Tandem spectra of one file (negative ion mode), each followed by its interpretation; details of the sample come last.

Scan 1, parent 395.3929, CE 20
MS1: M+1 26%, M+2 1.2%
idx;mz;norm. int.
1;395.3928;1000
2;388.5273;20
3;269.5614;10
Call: The ion is C26H51O2-. A better scan would help confirm this. RT 311 s.

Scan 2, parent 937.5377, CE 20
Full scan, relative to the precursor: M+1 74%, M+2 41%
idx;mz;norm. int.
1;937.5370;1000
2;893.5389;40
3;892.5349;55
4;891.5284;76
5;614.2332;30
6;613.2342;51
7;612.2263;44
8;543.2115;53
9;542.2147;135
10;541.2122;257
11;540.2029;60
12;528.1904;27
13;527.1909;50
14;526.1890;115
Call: Precursor loses CO2 to 893.5389, CH2O2 to 891.5284. RT 316 s.

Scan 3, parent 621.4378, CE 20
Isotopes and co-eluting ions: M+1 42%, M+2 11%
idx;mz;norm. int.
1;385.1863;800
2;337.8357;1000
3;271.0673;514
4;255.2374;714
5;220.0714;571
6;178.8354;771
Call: The ion is C36H61O8-. A better scan would help confirm this. Some main peaks are unassigned, so the spectrum may be mixed. RT 201 s.

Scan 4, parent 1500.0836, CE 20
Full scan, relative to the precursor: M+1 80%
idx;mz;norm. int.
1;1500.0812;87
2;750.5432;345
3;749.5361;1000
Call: The ion is C80H157O20P2-. This ion alone may not settle the call. Some main peaks are unassigned, so the spectrum may be mixed. RT 259 s.

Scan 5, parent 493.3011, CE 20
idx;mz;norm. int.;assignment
1;340.1680;48;
2;172.1534;49;
3;172.1440;46;
4;171.1397;1000;C10H19O2-
5;169.0218;33;
Call: Tentatively CCCCCCCCCC(=O)OCC(COP(=O)(O)OC)OC(=O)CCCCCCCCC (C24H47O8P, [M-H]-). Class: Glycerophospholipids. Estimated probability 0.55. RT 131 s.
Candidates for C24H47O8P [M-H]-, with the chance of each: CCCCCCCCCC(=O)OCC(COP(=O)(O)OC)OC(=O)CCCCCCCCC 0.55; CCCCCCCCCC(=O)OCC(COP(=O)(O)OCC)OC(=O)CCCCCCCC 0.03; something else 0.42

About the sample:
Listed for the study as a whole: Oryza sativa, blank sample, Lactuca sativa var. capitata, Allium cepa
Instrument: Waters Xevo G2 Q-Tof
Run details: tissue: pericarp; organism: Cucumis sativus
Dataset: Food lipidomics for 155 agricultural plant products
